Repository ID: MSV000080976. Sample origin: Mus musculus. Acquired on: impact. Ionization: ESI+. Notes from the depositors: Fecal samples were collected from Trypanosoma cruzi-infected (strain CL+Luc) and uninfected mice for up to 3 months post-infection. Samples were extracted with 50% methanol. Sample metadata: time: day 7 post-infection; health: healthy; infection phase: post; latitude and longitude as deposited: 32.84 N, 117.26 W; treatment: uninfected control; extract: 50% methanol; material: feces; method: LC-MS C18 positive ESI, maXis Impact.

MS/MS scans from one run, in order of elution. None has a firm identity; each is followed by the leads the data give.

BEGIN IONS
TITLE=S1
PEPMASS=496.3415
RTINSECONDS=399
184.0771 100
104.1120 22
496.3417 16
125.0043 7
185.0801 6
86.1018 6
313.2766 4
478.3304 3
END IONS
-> Ion formula C24H51NO7P+; adduct and structure open. A better scan would help confirm this.
Peaks: 496.3417 = C24H51NO7P+ precursor; 313.2766 = C19H37O3+; 184.0771 = C12H10NO+

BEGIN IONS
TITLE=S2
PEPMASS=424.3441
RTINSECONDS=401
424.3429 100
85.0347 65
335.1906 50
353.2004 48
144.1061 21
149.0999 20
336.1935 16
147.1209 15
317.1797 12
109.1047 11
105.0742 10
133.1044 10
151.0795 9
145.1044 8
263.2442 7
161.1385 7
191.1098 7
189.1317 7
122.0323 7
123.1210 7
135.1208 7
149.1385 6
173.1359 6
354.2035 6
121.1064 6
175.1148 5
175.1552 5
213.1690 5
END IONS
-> Ion formula probably C25H46NO4+. Some main peaks are unassigned, so the spectrum may be mixed.

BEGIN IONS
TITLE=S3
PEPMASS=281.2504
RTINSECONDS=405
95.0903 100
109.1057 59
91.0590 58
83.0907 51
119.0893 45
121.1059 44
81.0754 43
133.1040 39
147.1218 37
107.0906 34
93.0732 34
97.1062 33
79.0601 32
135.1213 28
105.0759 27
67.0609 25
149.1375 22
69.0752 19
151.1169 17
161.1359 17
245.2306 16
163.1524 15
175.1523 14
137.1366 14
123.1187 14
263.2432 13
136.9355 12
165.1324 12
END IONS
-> Ion formula C18H33O2+; adduct and structure open. Some main peaks are unassigned, so the spectrum may be mixed.

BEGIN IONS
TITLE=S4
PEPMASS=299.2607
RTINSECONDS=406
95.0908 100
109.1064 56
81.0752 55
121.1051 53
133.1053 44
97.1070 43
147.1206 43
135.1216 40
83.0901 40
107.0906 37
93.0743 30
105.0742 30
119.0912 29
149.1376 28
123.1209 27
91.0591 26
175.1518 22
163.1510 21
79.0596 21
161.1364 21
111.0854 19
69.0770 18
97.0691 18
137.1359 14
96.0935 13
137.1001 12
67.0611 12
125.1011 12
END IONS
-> Ion formula C18H35O3+; adduct and structure open. A better scan would help confirm this. Some main peaks are unassigned, so the spectrum may be mixed.

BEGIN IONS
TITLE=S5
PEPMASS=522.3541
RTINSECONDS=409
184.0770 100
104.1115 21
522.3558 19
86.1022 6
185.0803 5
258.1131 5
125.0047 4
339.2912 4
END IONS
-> Ion formula probably C26H53NO7P+. Class: Glycerophospholipids. A better scan would help confirm this.
Peaks: 522.3558 = C26H53NO7P+ precursor; 184.0770 = C12H10NO+

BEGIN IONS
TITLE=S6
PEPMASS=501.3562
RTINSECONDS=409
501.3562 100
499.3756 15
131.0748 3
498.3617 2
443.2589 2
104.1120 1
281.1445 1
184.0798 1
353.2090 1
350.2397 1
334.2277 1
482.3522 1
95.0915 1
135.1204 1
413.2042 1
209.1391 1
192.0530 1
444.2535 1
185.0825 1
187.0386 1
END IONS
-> Ion formula probably C29H50NaO5+. Another ion of the same compound would help confirm this.

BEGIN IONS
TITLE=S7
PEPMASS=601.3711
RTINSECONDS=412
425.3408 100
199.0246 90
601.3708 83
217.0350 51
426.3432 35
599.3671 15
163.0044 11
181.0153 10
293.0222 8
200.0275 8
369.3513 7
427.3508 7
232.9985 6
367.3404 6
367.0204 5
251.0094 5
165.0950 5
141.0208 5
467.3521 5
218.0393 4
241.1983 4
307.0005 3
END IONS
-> Ion formula probably C33H54NaO8+. Another ion of the same compound would help confirm this.
Peaks: 425.3408 = C27H46NaO2+; 367.3404 = C27H43+; 217.0350 = C8H9O7+; 199.0246 = C8H7O6+; 181.0153 = C8H5O5+

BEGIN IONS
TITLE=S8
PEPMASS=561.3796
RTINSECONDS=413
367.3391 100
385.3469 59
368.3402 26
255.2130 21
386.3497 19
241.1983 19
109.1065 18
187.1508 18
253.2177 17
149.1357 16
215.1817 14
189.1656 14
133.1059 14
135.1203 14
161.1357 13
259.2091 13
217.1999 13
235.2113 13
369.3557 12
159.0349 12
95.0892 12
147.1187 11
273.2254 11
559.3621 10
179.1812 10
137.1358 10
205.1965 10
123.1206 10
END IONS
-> Ion formula probably C33H53O7+. Another ion of the same compound would help confirm this.
Peaks: 385.3469 = C27H45O+; 369.3557 = C27H45+; 367.3391 = C27H43+; 255.2130 = C19H27+; 253.2177 = C16H29O2+; 215.1817 = C16H23+; 205.1965 = C15H25+; 189.1656 = C14H21+; 179.1812 = C13H23+; 147.1187 = C11H15+

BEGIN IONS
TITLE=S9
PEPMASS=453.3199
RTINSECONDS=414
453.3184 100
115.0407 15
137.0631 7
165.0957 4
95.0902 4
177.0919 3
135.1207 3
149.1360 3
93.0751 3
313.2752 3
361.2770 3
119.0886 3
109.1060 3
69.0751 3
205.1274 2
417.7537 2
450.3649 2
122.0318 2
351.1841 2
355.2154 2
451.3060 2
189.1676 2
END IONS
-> Ion formula probably C24H46NaO6+.

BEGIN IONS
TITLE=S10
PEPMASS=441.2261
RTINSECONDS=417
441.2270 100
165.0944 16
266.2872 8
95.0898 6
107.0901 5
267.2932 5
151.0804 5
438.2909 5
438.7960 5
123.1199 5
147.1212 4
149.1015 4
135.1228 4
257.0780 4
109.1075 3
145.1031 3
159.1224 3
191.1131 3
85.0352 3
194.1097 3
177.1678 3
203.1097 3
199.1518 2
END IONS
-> Ion formula probably C24H34NaO6+.

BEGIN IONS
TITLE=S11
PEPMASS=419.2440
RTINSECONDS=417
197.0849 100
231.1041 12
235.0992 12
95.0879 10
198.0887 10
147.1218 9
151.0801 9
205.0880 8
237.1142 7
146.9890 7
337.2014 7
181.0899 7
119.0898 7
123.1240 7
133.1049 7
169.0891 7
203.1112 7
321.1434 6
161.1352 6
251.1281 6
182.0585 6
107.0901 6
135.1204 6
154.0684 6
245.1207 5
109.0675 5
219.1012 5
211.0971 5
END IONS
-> Ion formula probably C24H35O6+. A better scan would help confirm this. Some main peaks are unassigned, so the spectrum may be mixed.

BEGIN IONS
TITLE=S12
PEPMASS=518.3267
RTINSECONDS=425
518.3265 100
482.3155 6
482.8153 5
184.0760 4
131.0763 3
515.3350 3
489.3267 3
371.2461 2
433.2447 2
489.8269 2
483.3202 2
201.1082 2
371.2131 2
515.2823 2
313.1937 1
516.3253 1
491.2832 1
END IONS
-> Ion formula probably C26H49NO7P+. A better scan would help confirm this.

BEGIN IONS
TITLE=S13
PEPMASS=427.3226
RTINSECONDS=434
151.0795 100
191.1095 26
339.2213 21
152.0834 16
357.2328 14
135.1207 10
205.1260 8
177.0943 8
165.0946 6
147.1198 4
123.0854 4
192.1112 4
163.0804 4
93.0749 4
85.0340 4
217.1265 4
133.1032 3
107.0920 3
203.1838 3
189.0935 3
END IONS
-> Ion formula probably C28H43O3+. Some main peaks are unassigned, so the spectrum may be mixed.

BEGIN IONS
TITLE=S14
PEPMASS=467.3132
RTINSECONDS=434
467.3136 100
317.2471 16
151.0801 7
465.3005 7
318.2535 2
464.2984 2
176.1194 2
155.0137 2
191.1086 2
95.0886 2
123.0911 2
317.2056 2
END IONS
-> Ion formula probably C28H44NaO4+. A better scan would help confirm this.

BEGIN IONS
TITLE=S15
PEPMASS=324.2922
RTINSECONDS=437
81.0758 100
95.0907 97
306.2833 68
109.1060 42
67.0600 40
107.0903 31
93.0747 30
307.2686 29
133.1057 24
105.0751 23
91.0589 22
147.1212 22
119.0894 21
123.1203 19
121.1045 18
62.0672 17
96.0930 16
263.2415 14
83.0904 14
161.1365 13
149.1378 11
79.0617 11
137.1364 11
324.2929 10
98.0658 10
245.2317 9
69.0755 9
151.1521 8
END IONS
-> Ion formula probably C20H38NO2+. A better scan would help confirm this. Some main peaks are unassigned, so the spectrum may be mixed.

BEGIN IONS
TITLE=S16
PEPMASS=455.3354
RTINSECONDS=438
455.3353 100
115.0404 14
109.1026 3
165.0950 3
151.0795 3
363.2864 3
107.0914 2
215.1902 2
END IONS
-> Ion C24H48NaO6+, likely [M+Na]+ of C24H48O6; structure open. Class: Fatty Acyls. A better scan would help confirm this.
Peaks: 455.3353 = C24H48NaO6+ precursor; 115.0404 = C5H7O3+; 109.1026 = C8H13+

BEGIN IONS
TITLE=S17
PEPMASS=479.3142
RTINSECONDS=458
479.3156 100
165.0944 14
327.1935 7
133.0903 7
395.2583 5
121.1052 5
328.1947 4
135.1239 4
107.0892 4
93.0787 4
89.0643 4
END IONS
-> Ion formula probably C29H44NaO4+. A better scan would help confirm this.

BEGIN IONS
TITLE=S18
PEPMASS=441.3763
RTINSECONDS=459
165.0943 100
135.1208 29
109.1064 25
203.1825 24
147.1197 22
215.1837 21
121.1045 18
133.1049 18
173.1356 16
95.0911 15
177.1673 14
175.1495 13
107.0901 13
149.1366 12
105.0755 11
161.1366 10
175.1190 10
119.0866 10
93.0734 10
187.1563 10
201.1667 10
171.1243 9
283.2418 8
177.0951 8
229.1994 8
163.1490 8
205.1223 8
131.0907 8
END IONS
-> Ion formula C30H49O2+; adduct and structure open. A better scan would help confirm this. Some main peaks are unassigned, so the spectrum may be mixed.

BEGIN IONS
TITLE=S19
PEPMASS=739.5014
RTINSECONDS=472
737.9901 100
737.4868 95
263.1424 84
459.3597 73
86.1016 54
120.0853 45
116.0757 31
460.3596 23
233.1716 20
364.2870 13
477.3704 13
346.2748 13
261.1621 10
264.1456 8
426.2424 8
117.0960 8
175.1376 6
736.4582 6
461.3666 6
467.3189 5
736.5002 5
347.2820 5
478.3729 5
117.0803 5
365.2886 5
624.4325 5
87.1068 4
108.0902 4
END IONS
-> Ion formula C42H67N4O7+; adduct and structure open. A better scan would help confirm this.
